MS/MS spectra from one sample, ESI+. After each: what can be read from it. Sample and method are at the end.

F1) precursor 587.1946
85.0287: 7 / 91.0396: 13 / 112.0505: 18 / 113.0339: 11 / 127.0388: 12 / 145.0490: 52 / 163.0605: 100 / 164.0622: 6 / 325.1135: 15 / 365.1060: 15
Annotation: Ranked ion formulas (unconfirmed): C22H31N6O13+ (score 0.22, explains 92%). Small ions: 112.0505 C4H6N3O+, 91.0396 C3H7O3+, 85.0287 C4H5O2+. It comes off at 0.4 min.

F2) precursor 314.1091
140.0567: 16 / 151.0258: 5 = C5H3N4O2+ / 168.0521: 100 = C5H6N5O2+ / 169.0382: 3 / 169.0577: 6 / 182.0670: 28 = C6H8N5O2+
Annotation: Tentatively COC1C(O)C(CO)OC1n1c(=O)[nH]c2c(=O)[nH]c(N)nc21 or a related isomer (C11H15N5O6, [M+H]+). Class: Purine nucleosides. (p = 0.51). It comes off at 0.5 min.
Ranked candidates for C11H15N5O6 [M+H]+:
  CC1(O)C(O)C(CO)OC1n1c(=O)[nH]c2c(=O)[nH]c(N)nc21 0.11
  COC1C(O)C(CO)OC1n1c(=O)[nH]c2c(=O)[nH]c(N)nc21 0.04
  COCC1OC(n2c(=O)[nH]c3c(=O)[nH]c(N)nc32)C(O)C1O 0.04
  something else 0.81

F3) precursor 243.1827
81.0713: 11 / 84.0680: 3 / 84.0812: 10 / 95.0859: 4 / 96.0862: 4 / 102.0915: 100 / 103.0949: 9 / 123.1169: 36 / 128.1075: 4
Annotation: Ranked ion formulas (unconfirmed): C11H23N4O2+ (score 0.10, explains 75%). Small ions: 123.1169 C9H15+, 102.0915 C5H12NO+, 84.0812 C5H10N+. It comes off at 2.9 min.

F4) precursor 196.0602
65.0405: 4 / 93.0350: 5 / 110.0707: 5 / 121.0282: 100 = C7H5O2+ loss of C2H5NO2 / 122.0293: 4 / 123.0408: 5 / 135.0429: 9 / 138.0666: 27
Annotation: Best ion formula, uncertain: C9H10NO4+. A better scan would help confirm this. (p = 0.58). It comes off at 3.0 min.

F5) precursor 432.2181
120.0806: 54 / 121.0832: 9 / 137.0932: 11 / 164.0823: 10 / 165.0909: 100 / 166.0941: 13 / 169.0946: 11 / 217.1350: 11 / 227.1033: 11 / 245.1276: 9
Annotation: Small ions: 120.0806 C8H10N+. Commonly read as 120.0806 (phenylalanine immonium), though other structures fit. It comes off at 4.4 min.

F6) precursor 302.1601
81.0696: 8 = C6H9+ / 83.0494: 33 = C5H7O+ / 84.0438: 7 = C4H6NO+ / 107.0853: 19 = C8H11+ / 112.0883: 9 / 115.0389: 32 = C5H7O3+ / 122.1083: 11 / 123.1166: 100 = C9H15+ / 124.1178: 8 / 125.0963: 25 = C8H13O+
Annotation: Best ion formula, uncertain: C14H24NO6+. (p = 0.53). It comes off at 6.3 min.

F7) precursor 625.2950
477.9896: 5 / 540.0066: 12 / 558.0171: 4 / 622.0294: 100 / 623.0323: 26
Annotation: Best ion formula, uncertain: C29H42N6NaO8+. The call may need more than this one scan. Some main peaks are unassigned, so the spectrum may be mixed. It comes off at 6.4 min.

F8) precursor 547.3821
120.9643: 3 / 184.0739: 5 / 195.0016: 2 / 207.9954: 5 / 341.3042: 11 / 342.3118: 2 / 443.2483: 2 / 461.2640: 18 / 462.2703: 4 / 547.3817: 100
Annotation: Ion formula C27H56NaO9+; adduct and structure open. This ion alone may not settle the call. It comes off at 7.5 min.

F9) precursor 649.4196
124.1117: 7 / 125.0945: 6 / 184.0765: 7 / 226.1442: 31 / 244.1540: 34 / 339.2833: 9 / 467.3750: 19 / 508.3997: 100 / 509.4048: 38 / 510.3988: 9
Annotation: Precursor loses C2H8NO4P to 508.3997. Small ions: 124.1117 C8H14N+. It comes off at 7.8 min.

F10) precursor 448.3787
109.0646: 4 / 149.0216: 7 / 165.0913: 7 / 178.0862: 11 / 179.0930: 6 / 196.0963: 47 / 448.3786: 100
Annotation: Ranked ion formulas (unconfirmed): C28H50NO3+ (score 0.77, explains 74%). If right, neutral C28H49NO3, [M+H]+. Under C28H50NO3+: fragments: 196.0963 C10H14NO3+, 178.0862 C10H12NO2+, 165.0913 C10H13O2+, 109.0646 C7H9O+. It comes off at 10.5 min.

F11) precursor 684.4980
109.1021: 4 = C8H13+ / 184.0738: 7 = C5H15NO4P+ / 211.2067: 7 = C14H27O+ / 263.2384: 5 = C18H31O+ / 306.2792: 7 = C20H36NO+ / 335.2581: 25 = C21H35O3+ / 336.2606: 5 / 337.2741: 4 = C21H37O3+ / 547.4720: 100 = C35H63O4+ / 548.4756: 25
Annotation: Likely formula C38H72NO8P ([M+H-H2O]+, ion C38H71NO7P+). (p = 0.80). It comes off at 10.6 min.
Ranked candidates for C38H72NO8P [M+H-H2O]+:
  CCCCCC=CCC=CCCCCCCCC(=O)OC(COC(=O)CCCCCCCCCCCCC)COP(=O)(O)OCCNC 0.24
  CCCCCC=CCC=CCCCCCCCC(=O)OCC(COP(=O)(O)OCCNC)OC(=O)CCCCCCCCCCCCC 0.16
  something else 0.60

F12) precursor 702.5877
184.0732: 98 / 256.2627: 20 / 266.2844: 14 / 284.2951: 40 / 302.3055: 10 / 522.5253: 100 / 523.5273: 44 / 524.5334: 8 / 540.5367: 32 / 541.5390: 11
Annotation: Precursor loses C6H10O5 to 540.5367, C6H12O6 to 522.5253. It comes off at 10.7 min.

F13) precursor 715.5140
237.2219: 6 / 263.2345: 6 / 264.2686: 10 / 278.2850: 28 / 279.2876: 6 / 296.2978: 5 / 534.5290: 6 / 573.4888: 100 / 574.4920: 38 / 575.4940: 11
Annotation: A weak lead: PE 34:3, C39H72NO8P, [M+H]+. The selected precursor is its M+1 isotope peak. (p = 0.64). It comes off at 10.7 min.

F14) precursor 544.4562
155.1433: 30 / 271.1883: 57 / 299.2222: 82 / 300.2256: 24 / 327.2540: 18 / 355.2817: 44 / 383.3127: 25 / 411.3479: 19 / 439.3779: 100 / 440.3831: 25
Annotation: Best ion formula, uncertain: C31H62NO6+. This ion alone may not settle the call. It comes off at 11.3 min.

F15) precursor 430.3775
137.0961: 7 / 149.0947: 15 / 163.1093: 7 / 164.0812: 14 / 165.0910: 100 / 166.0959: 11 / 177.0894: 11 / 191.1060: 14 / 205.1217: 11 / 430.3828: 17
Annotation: Small ions: 164.0812 C8H10N3O+, 137.0961 C9H13O+. It comes off at 11.4 min.

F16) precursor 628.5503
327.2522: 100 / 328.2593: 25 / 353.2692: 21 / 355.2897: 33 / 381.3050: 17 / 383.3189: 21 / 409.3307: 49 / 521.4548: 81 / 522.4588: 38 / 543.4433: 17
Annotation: No annotation. It comes off at 12.5 min.

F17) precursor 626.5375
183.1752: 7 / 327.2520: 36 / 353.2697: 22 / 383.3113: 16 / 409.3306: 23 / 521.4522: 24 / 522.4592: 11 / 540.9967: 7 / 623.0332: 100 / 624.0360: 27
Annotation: Ion formula C37H72NO6+; adduct and structure open. Some main peaks are unassigned, so the spectrum may be mixed. It comes off at 12.5 min.

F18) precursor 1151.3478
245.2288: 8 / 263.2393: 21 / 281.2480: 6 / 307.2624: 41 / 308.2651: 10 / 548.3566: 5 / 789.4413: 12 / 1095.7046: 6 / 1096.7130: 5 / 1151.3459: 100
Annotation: No confident match or formula. It comes off at 13.0 min.

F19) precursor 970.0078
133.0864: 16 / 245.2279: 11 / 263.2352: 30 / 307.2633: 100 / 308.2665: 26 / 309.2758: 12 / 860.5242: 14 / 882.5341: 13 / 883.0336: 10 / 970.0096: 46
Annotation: Small ions: 133.0864 C6H13O3+. Commonly read as 133.0864 (polyethylene glycol unit), though other structures fit. It comes off at 13.1 min.

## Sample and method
Source given for the study: food metagenome
Mass spectrometer: maXis
Study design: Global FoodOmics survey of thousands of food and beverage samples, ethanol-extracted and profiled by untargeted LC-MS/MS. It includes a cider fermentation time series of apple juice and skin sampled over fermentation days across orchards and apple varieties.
Extract: ethanol-water
Material: food
Method: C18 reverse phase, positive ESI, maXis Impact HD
Study: GFOP - Food - Plate1-26;28
